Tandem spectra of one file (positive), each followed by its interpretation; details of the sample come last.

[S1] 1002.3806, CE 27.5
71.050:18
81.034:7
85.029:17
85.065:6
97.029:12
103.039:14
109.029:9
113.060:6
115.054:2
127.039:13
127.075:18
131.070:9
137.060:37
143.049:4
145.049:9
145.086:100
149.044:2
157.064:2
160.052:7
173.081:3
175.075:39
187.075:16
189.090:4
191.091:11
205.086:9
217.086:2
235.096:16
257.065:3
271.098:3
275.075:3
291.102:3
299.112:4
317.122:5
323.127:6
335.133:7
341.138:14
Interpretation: Ion formula probably C45H64NO24+.
Peaks:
  341.138: C20H21O5+
  335.133: C14H23O9+
  323.127: C20H19O4+
  317.122: C14H21O8+
  235.096: C13H15O4+
  205.086: C12H13O3+
  191.091: C8H15O5+
  189.090: C12H13O2+
  187.075: C12H11O2+
  175.075: C11H11O2+
  145.086: C7H13O3+
  145.049: C6H9O4+
  137.060: C8H9O2+
  131.070: C6H11O3+
  127.075: C7H11O2+
  127.039: C6H7O3+
  113.060: C6H9O2+
  109.029: C6H5O2+
  103.039: C4H7O3+
  97.029: C5H5O2+
  85.065: C5H9O+
  85.029: C4H5O2+
  81.034: C5H5O+
  71.050: C4H7O+

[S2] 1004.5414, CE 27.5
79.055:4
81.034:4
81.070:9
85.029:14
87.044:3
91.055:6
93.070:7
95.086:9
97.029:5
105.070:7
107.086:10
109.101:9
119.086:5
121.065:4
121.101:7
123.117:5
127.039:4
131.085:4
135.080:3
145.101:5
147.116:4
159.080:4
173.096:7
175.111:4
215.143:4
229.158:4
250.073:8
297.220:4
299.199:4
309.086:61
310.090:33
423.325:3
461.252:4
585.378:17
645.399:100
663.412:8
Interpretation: Ion formula probably C49H82NO20+.
Peaks:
  663.412: C37H59O10+
  645.399: C37H57O9+
  585.378: C35H53O7+
  229.158: C16H21O+
  175.111: C12H15O+
  173.096: C12H13O+
  145.101: C11H13+
  131.085: C10H11+
  127.039: C6H7O3+
  123.117: C9H15+
  121.101: C9H13+
  121.065: C8H9O+
  119.086: C9H11+
  109.101: C8H13+
  107.086: C8H11+
  105.070: C8H9+
  97.029: C5H5O2+
  95.086: C7H11+
  93.070: C7H9+
  91.055: C7H7+
  85.029: C4H5O2+
  81.070: C6H9+
  79.055: C6H7+

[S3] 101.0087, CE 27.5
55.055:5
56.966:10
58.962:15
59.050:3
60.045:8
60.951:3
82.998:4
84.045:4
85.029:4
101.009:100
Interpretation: Neutral losses: H2O to 82.998, C3H6 to 58.962. No confident formula. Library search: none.

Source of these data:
Study organism: Clematis chinensis
Acquired on: Q Exactive
Project: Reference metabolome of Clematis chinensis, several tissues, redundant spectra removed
